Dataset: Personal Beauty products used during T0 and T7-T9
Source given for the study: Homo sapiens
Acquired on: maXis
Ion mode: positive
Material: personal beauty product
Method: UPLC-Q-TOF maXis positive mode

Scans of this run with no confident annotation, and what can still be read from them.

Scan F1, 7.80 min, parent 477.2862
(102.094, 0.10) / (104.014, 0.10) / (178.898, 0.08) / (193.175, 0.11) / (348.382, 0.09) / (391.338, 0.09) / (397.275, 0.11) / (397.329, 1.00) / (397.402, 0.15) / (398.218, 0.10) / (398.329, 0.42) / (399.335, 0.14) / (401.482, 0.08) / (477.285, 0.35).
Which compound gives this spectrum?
C22H46NaO7S+; most likely C22H46O7S as [M+Na]+. No structure assigned. Class: Organic sulfuric acids and derivatives. A better scan would help confirm this. Confidence 0.72.
Candidates for C22H46O7S [M+Na]+, with the chance of each: 2-[2-(2-hexadecoxyethoxy)ethoxy]ethyl hydrogen sulfate, CCCCCCCCCCCCCCCCOCCOCCOCCOS(=O)(=O)O: 37% | not listed: 63%
Peaks: 477.285 = C22H46NaO7S+ precursor | 397.329 = C22H46NaO4+ (SO3 lost) | 397.275 = C21H42NaO3S+ (CH4O4 lost)

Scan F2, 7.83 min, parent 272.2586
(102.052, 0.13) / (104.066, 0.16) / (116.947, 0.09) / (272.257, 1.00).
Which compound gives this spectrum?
Tentative composition C16H34NO2+.

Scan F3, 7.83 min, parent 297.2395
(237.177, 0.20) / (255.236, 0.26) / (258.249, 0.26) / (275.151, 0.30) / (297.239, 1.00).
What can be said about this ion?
Tentative composition C16H34NaO3+. Another ion of the same compound would help confirm this.

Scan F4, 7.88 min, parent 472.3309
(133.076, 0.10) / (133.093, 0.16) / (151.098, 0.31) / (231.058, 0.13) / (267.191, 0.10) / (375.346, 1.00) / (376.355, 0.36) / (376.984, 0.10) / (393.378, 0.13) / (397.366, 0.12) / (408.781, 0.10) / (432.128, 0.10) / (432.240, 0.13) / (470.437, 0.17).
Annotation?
Tentative composition C22H50NO7S+. Another ion of the same compound would help confirm this. Confidence 0.89.
Peaks: 375.346 = C22H47O4+ (H3NO3S lost)

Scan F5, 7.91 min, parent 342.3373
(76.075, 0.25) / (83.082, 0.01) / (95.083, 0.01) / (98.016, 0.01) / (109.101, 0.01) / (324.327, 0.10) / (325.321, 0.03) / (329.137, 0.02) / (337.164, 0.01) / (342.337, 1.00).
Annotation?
C21H44NO2+; most likely C21H43NO2 as [M+H]+. No structure assigned. A better scan would help confirm this. Confidence 0.79.
Candidates for C21H43NO2 [M+H]+, with the chance of each: N-(2-hydroxypropyl)octadecanamide, CCCCCCCCCCCCCCCCCC(=O)NCC(C)O: 10% | not listed: 90%
Peaks: 342.337 = C21H44NO2+ precursor | 324.327 = C21H42NO+ (H2O lost) | 109.101 = C8H13+ | 76.075 = C3H10NO+

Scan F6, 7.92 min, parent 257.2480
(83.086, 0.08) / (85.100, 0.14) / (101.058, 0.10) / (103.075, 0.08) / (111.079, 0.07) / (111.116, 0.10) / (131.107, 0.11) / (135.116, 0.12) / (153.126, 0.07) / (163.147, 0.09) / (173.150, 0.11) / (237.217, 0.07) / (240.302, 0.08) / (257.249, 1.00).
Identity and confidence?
Composition C16H33O2+; not identified further.

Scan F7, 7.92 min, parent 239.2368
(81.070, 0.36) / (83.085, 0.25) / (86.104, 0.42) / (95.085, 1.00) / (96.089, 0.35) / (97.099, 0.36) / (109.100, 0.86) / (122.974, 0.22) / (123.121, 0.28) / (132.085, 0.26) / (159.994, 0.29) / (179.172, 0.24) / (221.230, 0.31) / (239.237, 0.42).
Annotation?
Composition C16H31O+; not identified further. Possibly formed in the source. Some main peaks are unassigned, so the spectrum may be mixed.

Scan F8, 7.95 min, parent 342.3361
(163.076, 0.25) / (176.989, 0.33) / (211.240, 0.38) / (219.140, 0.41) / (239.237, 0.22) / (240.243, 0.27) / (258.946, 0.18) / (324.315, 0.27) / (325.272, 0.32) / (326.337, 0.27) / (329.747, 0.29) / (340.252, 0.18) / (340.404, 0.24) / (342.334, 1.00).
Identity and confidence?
Composition C21H44NO2+; not identified further. A better scan would help confirm this.

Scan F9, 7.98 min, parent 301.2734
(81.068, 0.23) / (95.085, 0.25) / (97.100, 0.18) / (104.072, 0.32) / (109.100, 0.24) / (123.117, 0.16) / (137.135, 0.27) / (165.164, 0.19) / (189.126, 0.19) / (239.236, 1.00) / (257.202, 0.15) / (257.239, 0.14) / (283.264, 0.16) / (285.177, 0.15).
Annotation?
C18H37O3+; most likely C18H36O3 as [M+H]+. No structure assigned. Confidence 0.74.
Peaks: 283.264 = C18H35O2+ (H2O lost) | 239.236 = C16H31O+ (C2H6O2 lost) | 165.164 = C12H21+ | 123.117 = C9H15+ | 109.100 = C8H13+ | 97.100 = C7H13+ | 95.085 = C7H11+

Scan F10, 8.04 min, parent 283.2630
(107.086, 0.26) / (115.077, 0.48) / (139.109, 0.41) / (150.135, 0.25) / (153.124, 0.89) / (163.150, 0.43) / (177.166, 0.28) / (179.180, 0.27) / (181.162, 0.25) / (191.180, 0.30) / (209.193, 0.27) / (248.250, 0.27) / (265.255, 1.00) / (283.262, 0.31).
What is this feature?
Composition C18H35O2+; not identified further. Some main peaks are unassigned, so the spectrum may be mixed.

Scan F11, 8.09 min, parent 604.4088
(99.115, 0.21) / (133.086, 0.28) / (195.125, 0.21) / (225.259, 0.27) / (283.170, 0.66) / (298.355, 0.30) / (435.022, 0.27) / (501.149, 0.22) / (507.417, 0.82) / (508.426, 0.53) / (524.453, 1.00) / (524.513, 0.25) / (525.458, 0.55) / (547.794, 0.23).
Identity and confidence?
Neutral losses: SO3 to 524.453. By mass alone: 99.115 C7H15+.

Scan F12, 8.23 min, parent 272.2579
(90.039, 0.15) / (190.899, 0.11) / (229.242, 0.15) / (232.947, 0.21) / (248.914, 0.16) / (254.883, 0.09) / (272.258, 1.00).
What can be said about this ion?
Tentative composition C16H34NO2+. A better scan would help confirm this.

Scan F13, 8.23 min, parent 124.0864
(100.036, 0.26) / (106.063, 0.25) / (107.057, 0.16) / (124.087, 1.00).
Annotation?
Tentative composition C6H10N3+. A better scan would help confirm this.

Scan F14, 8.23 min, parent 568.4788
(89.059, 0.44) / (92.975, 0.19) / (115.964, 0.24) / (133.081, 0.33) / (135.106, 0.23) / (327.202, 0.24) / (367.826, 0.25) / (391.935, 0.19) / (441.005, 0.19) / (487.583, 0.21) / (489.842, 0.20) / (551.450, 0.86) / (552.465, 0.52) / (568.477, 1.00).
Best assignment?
Tentative composition C30H66NO8+. Some main peaks are unassigned, so the spectrum may be mixed.

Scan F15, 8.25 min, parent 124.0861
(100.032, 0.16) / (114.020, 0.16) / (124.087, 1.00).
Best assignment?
Tentative composition C6H10N3+. A better scan would help confirm this.
